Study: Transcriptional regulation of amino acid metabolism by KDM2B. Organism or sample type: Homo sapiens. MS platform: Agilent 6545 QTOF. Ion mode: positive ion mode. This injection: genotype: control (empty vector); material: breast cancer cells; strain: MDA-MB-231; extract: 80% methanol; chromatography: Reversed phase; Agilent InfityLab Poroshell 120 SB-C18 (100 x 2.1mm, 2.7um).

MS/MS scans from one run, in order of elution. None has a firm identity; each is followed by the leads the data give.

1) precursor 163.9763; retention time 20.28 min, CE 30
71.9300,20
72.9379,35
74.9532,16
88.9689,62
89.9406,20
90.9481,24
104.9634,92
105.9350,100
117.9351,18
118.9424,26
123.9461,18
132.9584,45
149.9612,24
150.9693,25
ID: Likely inorganic or metal-containing ion. Estimated probability 0.80.

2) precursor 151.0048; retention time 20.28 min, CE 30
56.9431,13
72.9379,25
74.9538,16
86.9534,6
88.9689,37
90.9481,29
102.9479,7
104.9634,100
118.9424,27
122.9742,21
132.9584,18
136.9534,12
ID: Likely inorganic or metal-containing ion. Estimated probability 0.80.

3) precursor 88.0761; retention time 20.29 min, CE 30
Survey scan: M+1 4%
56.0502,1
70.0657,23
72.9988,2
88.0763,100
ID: Ion formula C4H10NO+; adduct and structure open. Estimated probability 0.92.
Assigned peaks: 56.0502 C3H6N+; 70.0657 C4H8N+; 88.0763 C4H10NO+ (precursor)
Structure candidates, most likely first: Diethanolamine, OCCNCCO as [M+H-H2O]+, p=28%; 1,2-dimethylaziridin-2-ol, CN1CC1(C)O as [M+H]+, p=5%; 2-(1-Aziridinyl)ethanol, OCCN1CC1 as [M+H]+, p=4%; none of these, p=63%

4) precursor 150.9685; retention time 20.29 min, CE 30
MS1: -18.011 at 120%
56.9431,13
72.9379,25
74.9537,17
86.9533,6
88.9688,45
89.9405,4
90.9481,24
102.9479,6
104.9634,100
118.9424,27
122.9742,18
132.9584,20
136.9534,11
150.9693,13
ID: Likely inorganic or metal-containing ion. Estimated probability 0.80.

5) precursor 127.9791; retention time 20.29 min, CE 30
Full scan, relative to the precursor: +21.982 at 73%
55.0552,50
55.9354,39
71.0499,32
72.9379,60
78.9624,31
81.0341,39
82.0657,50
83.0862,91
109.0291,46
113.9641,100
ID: Likely iron adduct ion: FeC3H6NO+. This scan alone may not settle the call. Estimated probability 0.92.

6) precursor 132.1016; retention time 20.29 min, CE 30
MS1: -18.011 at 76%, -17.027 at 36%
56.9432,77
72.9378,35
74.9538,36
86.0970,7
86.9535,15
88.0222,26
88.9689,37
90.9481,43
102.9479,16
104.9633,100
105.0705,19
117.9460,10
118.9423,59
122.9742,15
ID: Ion formula C6H14NO2+; adduct and structure open. Some main peaks are unassigned, so the spectrum may be mixed.

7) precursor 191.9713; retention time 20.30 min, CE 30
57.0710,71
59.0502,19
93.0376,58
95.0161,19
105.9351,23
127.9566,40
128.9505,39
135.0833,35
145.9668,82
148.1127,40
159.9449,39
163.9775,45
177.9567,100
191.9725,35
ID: Likely inorganic or metal-containing ion. Estimated probability 0.80.

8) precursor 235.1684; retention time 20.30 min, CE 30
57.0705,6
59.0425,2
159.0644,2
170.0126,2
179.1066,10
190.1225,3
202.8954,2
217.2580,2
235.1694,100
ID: Ion C15H23O2+, likely [M+H]+ of C15H22O2; structure open. This scan alone may not settle the call. Estimated probability 0.85.
Assigned peaks: 57.0705 C4H9+; 179.1066 C11H15O2+; 235.1694 C15H23O2+ (precursor)
Structure candidates for C15H22O2 [M+H]+, most likely first: 3,5-Ditert-butyl-4-hydroxybenzaldehyde, CC(C)(C)c1cc(C=O)cc(C(C)(C)C)c1O, p=31%; 3,5-Di-tert-butylsalicylaldehyde, CC(C)(C)c1cc(C=O)c(O)c(C(C)(C)C)c1, p=6%; none of these, p=63%
